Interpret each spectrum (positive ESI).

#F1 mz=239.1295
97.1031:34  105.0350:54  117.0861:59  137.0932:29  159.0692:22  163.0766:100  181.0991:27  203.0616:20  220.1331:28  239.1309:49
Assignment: Ion formula probably C13H19O4+. A better scan would help confirm this. Elutes at 8.2 min.

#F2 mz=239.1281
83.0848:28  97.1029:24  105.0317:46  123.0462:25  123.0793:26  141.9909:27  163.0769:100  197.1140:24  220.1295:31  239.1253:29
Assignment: Composition C13H19O4+; not identified further. A better scan would help confirm this. Much of the strong signal is not assigned to this ion. Elutes at 8.2 min.

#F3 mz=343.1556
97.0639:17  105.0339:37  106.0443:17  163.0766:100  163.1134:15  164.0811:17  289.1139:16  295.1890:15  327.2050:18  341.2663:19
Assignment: Ion formula probably C20H23O5+. Much of the strong signal is not assigned to this ion. Elutes at 9.9 min.

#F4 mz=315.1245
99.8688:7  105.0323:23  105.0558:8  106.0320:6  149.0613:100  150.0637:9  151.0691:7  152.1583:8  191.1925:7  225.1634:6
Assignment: Ion formula probably C18H19O5+. A better scan would help confirm this. Much of the strong signal is not assigned to this ion. Elutes at 8.5 min.

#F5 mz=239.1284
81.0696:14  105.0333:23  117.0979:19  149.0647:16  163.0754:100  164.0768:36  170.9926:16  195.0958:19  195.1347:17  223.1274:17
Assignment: Composition C13H19O4+; not identified further. A better scan would help confirm this. Elutes at 8.1 min.

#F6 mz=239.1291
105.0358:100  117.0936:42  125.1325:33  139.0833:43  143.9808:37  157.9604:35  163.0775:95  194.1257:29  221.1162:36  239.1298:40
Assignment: Ion formula probably C13H19O4+. This spectrum alone may not be enough to confirm it. Much of the strong signal is not assigned to this ion. Elutes at 8.3 min.

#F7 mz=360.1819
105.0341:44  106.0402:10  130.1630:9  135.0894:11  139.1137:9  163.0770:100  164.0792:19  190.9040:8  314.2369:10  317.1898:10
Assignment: Composition C20H26NO5+; not identified further. Much of the strong signal is not assigned to this ion. Elutes at 9.7 min.

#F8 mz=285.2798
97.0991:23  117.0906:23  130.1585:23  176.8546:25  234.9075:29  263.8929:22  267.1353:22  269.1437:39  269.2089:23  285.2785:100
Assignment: Composition C18H37O2+; not identified further. A better scan would help confirm this. Much of the strong signal is not assigned to this ion. Elutes at 8.3 min.

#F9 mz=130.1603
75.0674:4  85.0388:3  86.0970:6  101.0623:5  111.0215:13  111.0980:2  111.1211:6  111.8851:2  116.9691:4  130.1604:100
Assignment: Fragments with one fitting formula: 86.0970 C5H12N+. Elutes at 8.3 min.

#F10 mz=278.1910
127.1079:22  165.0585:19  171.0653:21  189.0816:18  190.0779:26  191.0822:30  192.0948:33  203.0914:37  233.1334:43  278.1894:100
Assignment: Composition C20H24N+; not identified further. Elutes at 8.9 min.

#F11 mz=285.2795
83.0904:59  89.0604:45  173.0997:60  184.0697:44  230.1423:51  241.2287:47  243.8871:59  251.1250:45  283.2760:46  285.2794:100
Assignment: Not annotated. Elutes at 8.3 min.

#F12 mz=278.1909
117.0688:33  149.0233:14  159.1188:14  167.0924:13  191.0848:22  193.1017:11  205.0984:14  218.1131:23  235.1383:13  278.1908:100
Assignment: Composition C20H24N+; not identified further. Elutes at 8.1 min.

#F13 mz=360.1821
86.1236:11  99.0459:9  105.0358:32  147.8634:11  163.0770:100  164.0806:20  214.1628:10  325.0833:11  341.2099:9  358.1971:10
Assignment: Ion formula probably C20H26NO5+. A better scan would help confirm this. Much of the strong signal is not assigned to this ion. Elutes at 9.6 min.

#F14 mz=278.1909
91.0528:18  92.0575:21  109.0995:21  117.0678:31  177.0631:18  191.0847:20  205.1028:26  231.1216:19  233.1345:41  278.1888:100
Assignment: Ion formula probably C20H24N+. Much of the strong signal is not assigned to this ion. Elutes at 8.7 min.

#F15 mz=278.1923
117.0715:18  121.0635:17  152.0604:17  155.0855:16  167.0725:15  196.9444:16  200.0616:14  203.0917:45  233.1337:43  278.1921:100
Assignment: Precursor loses C2H7N to 233.1337. Fragments with one fitting formula: 155.0855 C12H11+. Elutes at 8.2 min.

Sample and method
Organism or sample type: Homo sapiens
Acquired on: maXis
Preparation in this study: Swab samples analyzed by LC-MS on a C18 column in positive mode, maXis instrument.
Run details: method: C18 column, positive mode, maXis; material: skin swab, hand
Data set: Surferbiome London
